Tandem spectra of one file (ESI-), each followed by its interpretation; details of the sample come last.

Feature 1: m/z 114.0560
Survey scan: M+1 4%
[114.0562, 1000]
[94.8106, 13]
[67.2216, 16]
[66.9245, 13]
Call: The ion is C5H8NO2-. This scan alone may not settle the call. Retention 4.9 min. CE 40.

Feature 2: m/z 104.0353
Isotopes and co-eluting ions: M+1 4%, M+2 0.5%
[104.0354, 407] (C3H6NO3- precursor)
[74.0248, 1000] (C2H4NO2- glycinate)
[72.0092, 50] (C2H2NO2-)
Call: Best structure, with high confidence: SERINE, NC(CO)C(=O)O (C3H7NO3, [M-H]-). Estimated probability 0.91. Retention 4.7 min. CE 50.
Possible structures for C3H7NO3 [M-H]- (probability): SERINE, NC(CO)C(=O)O 0.91; not listed 0.09

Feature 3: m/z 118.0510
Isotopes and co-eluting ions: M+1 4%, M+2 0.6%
[118.0510, 508] (C4H8NO3- precursor)
[74.0248, 1000] (C2H4NO2- glycinate)
[72.0092, 54] (C2H2NO2-)
Call: [M-H]- of C4H9NO3, probably threonine, CC(O)C(N)C(=O)O. Estimated probability 0.80. Retention 4.7 min. CE 25.
Possible structures for C4H9NO3 [M-H]- (probability): threonine, CC(O)C(N)C(=O)O 0.80; 1-amino-1,3-dihydroxybutan-2-one, CC(O)C(=O)C(N)O 0.04; not listed 0.16

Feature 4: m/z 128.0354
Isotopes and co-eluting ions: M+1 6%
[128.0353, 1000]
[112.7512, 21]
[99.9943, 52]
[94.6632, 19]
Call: The ion is C5H6NO3-. Another ion of the same compound would help confirm this. Retention 5.3 min. CE 20.

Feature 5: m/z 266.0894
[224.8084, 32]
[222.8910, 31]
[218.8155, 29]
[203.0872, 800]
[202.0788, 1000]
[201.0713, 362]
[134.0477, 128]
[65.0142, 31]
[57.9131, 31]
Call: Tentative composition C10H12N5O4-. Some main peaks are unassigned, so the spectrum may be mixed. Retention 5.0 min. CE 50.

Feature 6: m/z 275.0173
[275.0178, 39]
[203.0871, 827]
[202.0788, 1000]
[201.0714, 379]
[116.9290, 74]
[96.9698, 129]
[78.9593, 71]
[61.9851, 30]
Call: The ion is C6H12O10P-. Some main peaks are unassigned, so the spectrum may be mixed. Retention 5.0 min. CE 30.

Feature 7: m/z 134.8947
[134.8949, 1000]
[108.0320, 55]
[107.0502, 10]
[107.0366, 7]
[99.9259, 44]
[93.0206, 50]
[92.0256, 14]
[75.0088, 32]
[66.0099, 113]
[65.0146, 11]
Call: No formula scored well. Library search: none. Retention 5.3 min. CE 40.

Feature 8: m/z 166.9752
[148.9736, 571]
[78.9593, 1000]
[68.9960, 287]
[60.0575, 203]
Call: [M-H]- of C3H5O6P; a weak lead is Phosphoenolpyruvate, C=C(OP(=O)(O)O)C(=O)O or something close to it. The spectrum may be mixed. Retention 4.7 min. CE 50.

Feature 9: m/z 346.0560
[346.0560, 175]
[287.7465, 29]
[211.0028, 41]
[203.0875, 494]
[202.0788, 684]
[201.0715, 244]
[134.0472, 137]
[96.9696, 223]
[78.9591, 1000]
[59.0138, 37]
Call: Tentatively adenosine 5'-monophosphate, Nc1ncnc2c1ncn2C1OC(COP(=O)(O)O)C(O)C1O (C10H14N5O7P, [M-H]-). Retention 5.2 min. CE 50.

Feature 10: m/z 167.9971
[167.9977, 731] (C3H6NO5S- precursor)
[150.9714, 394] (C3H3O5S-)
[140.9910, 66]
[80.9652, 1000] (HO3S-)
[71.0141, 489] (C3H3O2-)
Call: [M-H]- of C3H7NO5S, probably cysteic acid, NC(CS(=O)(=O)O)C(=O)O. Estimated probability 0.80. Retention 5.1 min. CE 40.
Possible structures for C3H7NO5S [M-H]- (probability): cysteic acid, NC(CS(=O)(=O)O)C(=O)O 0.80; not listed 0.20

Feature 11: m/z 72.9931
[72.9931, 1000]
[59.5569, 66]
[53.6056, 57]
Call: The ion is C2HO3-. Another ion of the same compound would help confirm this. The spectrum may be mixed. Retention 4.6 min. CE 30.

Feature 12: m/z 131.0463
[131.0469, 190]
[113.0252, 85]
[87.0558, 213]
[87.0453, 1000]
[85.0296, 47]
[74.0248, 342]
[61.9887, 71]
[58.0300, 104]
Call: The ion is C4H7N2O3-. The spectrum may be mixed. Retention 5.0 min. CE 50.

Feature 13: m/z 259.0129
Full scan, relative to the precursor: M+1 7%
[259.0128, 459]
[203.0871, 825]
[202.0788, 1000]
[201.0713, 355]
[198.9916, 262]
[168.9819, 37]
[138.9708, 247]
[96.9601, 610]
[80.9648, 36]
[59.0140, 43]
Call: The ion is C6H11O9S-. Some main peaks are unassigned, so the spectrum may be mixed. Retention 5.1 min. CE 40.

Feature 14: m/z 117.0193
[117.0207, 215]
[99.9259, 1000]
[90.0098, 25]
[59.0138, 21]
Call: The ion is C4H5O4-. The spectrum may be mixed. Retention 4.9 min. CE 50.

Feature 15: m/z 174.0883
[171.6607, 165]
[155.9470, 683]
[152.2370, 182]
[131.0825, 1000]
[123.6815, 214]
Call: C6H12N3O3-; most likely C6H13N3O3 as [M-H]-. No structure assigned. Some main peaks are unassigned, so the spectrum may be mixed. Retention 5.0 min. CE 28.

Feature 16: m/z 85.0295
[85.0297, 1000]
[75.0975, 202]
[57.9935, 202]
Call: The ion is C4H5O2-. This scan alone may not settle the call. The spectrum may be mixed. Retention 5.0 min. CE 10.

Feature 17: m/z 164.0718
[164.0717, 1000] (C9H10NO2- precursor)
[147.0455, 270] (C9H7O2-)
[126.6059, 71]
[94.4902, 75]
Call: C9H10NO2-; most likely C9H11NO2 as [M-H]-. No structure assigned. This scan alone may not settle the call. Estimated probability 0.92. Retention 5.1 min. CE 10.
Possible structures for C9H11NO2 [M-H]- (probability): Phenylalanine, NC(Cc1ccccc1)C(=O)O 0.37; not listed 0.63

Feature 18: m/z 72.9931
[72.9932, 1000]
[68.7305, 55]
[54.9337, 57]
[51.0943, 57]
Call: The ion is C2HO3-. Another ion of the same compound would help confirm this. The spectrum may be mixed. Retention 5.3 min. CE 30.

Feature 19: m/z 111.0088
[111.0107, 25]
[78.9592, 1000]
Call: The ion is C5H3O3-. This scan alone may not settle the call. Some main peaks are unassigned, so the spectrum may be mixed. The spectrum may be mixed. Retention 5.2 min. CE 30.

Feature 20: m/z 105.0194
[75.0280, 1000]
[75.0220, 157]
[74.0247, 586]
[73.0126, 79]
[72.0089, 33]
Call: The ion is C3H5O4-. Some main peaks are unassigned, so the spectrum may be mixed. Retention 4.7 min. CE 30.

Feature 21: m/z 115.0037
[115.0033, 485] (C4H3O4- precursor)
[71.0140, 1000] (C3H3O2-)
[70.0262, 525]
Call: Tentative composition C4H3O4-. This scan alone may not settle the call. Estimated probability 0.81. The spectrum may be mixed. Retention 4.9 min. CE 10.

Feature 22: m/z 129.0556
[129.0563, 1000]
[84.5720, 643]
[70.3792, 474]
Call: The ion is C6H9O3-. This scan alone may not settle the call. Retention 4.9 min. CE 30.

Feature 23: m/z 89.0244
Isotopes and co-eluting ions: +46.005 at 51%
[89.0244, 1000] (C3H5O3- precursor)
[71.0139, 25] (C3H3O2-)
[59.0139, 39] (C2H3O2-)
[52.2610, 14]
Call: [M-H]- of C3H6O3; a weak lead is Glyceraldehyde, O=CC(O)CO or something close to it. Estimated probability 0.53. Retention 4.8 min. CE 30.
Possible structures for C3H6O3 [M-H]- (probability): Lactic acid, CC(O)C(=O)O 0.30; Glyceraldehyde, O=CC(O)CO 0.23; not listed 0.47

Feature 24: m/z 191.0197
[191.0181, 282] (C6H7O7- precursor)
[170.6005, 245]
[127.2684, 222]
[111.0090, 1000] (C5H3O3-)
[102.5084, 235]
[97.5590, 213]
[87.0090, 588] (C3H3O3-)
[78.5126, 200]
Call: [M-H]- of C6H8O7, probably Citric acid, O=C(O)CC(O)(CC(=O)O)C(=O)O. This scan alone may not settle the call. Estimated probability 0.82. Retention 5.3 min. CE 30.
Possible structures for C6H8O7 [M-H]- (probability): Citric acid, O=C(O)CC(O)(CC(=O)O)C(=O)O 0.82; not listed 0.18

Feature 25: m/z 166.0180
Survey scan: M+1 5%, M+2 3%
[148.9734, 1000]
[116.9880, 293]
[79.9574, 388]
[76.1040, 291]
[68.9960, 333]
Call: Tentative composition C4H8NO4S-. Some main peaks are unassigned, so the spectrum may be mixed. Retention 5.0 min. CE 20.

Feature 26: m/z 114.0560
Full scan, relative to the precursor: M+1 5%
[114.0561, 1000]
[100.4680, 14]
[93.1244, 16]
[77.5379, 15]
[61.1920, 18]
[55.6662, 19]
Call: The ion is C5H8NO2-. This scan alone may not settle the call. Retention 5.3 min. CE 40.

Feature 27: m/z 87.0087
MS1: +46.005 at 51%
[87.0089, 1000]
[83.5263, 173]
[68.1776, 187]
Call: Tentative composition C3H3O3-. Another ion of the same compound would help confirm this. Retention 4.9 min. CE 20.

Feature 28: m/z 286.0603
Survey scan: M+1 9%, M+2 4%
[286.0620, 43] (C8H16NO8S- precursor)
[203.0876, 156]
[202.0788, 200]
[201.0713, 91]
[166.0182, 1000] (C4H8NO4S-)
[136.0077, 84] (C3H6NO3S-)
[124.0076, 77] (C2H6NO3S-)
[80.9653, 190] (HO3S-)
[79.9575, 239]
Call: C8H16NO8S-; most likely C8H17NO8S as [M-H]-. No structure assigned. Estimated probability 0.72. Retention 5.0 min. CE 40.
Possible structures for C8H17NO8S [M-H]- (probability): O=S(=O)(O)CCNC1OC(CO)C(O)C(O)C1O 0.11; O=CC(NCCS(=O)(=O)O)C(O)C(O)C(O)CO (in silico) 0.06; O=C(CNCCS(=O)(=O)O)C(O)C(O)C(O)CO 0.04; not listed 0.79

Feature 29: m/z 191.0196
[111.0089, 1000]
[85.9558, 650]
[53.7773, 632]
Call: The ion is C6H7O7-. This scan alone may not settle the call. Some main peaks are unassigned, so the spectrum may be mixed. Retention 5.0 min. CE 30.

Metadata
MS platform: Thermo Orbitrap Exploris 120
Preparation in this study: Cells extracted with cold 80% methanol, sonicated, dried and reconstituted. HILIC (Z-HILIC) LC with Orbitrap Exploris 120, negative ESI, full scan m/z 70-1050 at 120000 resolution, data-dependent MS2.
Run type: pooled QC
Sample: material: Tumor cells; chromatography: HILIC; Atlantis Premier BEH Z-HILIC Column (2.1 × 100 mm, 1.7 μm)
Dataset: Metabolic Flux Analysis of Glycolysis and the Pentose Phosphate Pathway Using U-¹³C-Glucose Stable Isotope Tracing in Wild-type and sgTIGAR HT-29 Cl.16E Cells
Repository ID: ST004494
